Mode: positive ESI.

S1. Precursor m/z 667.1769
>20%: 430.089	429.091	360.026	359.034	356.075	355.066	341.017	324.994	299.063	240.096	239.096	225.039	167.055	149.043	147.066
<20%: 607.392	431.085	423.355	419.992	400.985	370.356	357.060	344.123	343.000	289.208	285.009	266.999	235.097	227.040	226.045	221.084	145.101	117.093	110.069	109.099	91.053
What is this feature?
Likely siloxane background ion. A better scan would help confirm this. Estimated probability 0.93. RT = 8.5 min

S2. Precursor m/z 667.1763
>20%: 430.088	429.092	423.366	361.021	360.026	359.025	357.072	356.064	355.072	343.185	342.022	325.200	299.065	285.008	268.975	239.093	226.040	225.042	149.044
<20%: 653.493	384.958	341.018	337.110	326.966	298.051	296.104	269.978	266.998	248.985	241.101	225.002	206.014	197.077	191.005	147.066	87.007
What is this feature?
Likely siloxane background ion. A better scan would help confirm this. Estimated probability 0.93. RT = 8.5 min

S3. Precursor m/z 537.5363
>20%: 299.307	283.282	282.280 [C18H36NO+]
<20%: 537.535 [C34H69N2O2+ precursor]	300.312	281.297
Which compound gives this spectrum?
Tentatively N-[2-(hexadecanoylamino)ethyl]hexadecanamide, CCCCCCCCCCCCCCCC(=O)NCCNC(=O)CCCCCCCCCCCCCCC or a related isomer (C34H68N2O2, [M+H]+). Class: Fatty Acyls. A better scan would help confirm this. Estimated probability 0.62. RT = 8.5 min.
Candidates for C34H68N2O2 [M+H]+, with the chance of each: 0.62 N-[2-(hexadecanoylamino)ethyl]hexadecanamide, CCCCCCCCCCCCCCCC(=O)NCCNC(=O)CCCCCCCCCCCCCCC; 0.38 not listed

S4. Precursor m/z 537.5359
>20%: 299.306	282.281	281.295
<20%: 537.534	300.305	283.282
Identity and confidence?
Ion formula C34H69N2O2+; adduct and structure open. A better scan would help confirm this. RT = 8.5 min

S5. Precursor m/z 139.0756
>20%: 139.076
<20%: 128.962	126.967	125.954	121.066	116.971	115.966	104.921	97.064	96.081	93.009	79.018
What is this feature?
Losses from the precursor: C2H2O to 97.064. Low-mass fragments fit 79.018 C5H3O+. RT = 8.5 min

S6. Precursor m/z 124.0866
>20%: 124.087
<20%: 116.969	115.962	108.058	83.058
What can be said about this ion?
Best ion formula, uncertain: C6H10N3+. RT = 8.6 min

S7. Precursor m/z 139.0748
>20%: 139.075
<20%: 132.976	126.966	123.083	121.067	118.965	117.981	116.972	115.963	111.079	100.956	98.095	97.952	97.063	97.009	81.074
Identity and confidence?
Best ion formula, uncertain: C8H11O2+. A better scan would help confirm this. RT = 8.6 min

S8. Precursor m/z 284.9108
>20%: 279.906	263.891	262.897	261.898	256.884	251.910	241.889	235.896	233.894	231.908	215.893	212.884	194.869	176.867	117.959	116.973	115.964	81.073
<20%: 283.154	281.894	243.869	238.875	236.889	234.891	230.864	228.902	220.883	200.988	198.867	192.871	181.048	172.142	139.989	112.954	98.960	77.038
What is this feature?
Likely inorganic or metal-containing ion. A better scan would help confirm this. Estimated probability 0.78. RT = 8.6 min

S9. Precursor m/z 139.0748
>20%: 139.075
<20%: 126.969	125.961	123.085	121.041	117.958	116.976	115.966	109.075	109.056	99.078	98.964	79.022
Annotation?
Ion formula C8H11O2+; adduct and structure open. A better scan would help confirm this. RT = 8.6 min

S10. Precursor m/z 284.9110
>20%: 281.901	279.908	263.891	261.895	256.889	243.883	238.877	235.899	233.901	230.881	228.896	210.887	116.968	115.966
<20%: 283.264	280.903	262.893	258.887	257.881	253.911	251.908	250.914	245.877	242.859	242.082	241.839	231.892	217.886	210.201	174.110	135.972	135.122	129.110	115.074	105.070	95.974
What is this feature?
Likely inorganic or metal-containing ion. A better scan would help confirm this. Estimated probability 0.78. RT = 8.6 min

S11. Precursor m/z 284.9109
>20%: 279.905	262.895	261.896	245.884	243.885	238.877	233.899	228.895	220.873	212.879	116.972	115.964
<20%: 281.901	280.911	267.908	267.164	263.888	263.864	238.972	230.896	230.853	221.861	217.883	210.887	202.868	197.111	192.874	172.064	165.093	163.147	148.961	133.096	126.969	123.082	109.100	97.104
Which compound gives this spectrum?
Likely inorganic or metal-containing ion. A better scan would help confirm this. Estimated probability 0.76. RT = 8.6 min

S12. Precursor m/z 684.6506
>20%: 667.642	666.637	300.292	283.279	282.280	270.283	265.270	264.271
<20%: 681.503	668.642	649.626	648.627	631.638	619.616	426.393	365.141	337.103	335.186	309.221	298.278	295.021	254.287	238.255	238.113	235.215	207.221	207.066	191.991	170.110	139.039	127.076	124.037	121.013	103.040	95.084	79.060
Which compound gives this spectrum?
Likely the lipid Cer 42:0;O4 (C42H85NO5, [M+H]+). RT = 8.7 min

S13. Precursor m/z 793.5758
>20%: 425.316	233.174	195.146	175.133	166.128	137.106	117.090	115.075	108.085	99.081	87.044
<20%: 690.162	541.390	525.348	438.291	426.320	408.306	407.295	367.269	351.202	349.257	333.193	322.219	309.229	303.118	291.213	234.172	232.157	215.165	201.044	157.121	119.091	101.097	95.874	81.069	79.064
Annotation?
Low-mass fragments fit 137.106 C8H13N2+, 99.081 C6H11O+, 87.044 C4H7O2+, 81.069 C6H9+. RT = 8.7 min

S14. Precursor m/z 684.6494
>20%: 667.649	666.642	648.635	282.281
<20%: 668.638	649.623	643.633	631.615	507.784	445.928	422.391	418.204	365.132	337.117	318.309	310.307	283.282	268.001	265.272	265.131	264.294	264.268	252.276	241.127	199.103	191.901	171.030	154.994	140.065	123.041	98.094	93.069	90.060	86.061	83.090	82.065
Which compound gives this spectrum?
C42H86NO5+; most likely C42H85NO5 as [M+H]+. No structure assigned. RT = 8.7 min

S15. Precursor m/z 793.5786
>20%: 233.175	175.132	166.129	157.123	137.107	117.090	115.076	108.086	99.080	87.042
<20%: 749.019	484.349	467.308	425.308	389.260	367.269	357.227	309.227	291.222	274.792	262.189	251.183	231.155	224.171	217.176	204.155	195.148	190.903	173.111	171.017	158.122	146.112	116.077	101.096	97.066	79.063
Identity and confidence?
Low-mass fragments fit 137.107 C8H13N2+, 115.076 C6H11O2+, 101.096 C6H13O+. RT = 8.7 min

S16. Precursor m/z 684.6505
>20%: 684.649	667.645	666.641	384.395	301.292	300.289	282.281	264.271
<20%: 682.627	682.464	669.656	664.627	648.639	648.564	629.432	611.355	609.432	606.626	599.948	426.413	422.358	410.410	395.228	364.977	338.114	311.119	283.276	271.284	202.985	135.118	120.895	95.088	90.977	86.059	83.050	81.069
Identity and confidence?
Ion formula C42H86NO5+; adduct and structure open. RT = 8.7 min

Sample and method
Organism or sample type: Homo sapiens
Instrument: maXis
Study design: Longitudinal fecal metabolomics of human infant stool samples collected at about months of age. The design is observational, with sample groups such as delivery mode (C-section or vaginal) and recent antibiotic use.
Sample: material: stool; clinical group: vaginal birth; extract: 90% EtOH; treatment: antibiotic use within <1 month
Title: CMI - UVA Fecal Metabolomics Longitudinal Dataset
